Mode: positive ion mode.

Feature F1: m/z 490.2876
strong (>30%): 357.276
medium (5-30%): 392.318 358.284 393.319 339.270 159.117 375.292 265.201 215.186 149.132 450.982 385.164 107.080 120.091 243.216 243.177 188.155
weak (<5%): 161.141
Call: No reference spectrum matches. No formula scored well. Small ions: 159.117 C12H15+, 149.132 C11H17+. Observed at 4.5 min.

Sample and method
Species: Homo sapiens
Acquired on: maXis impact HD
Material: stool (fecal swab)
Method: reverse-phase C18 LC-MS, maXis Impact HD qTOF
Extract: 90% ethanol-water
Data set: American Gut Phase 1 - Metabolomics
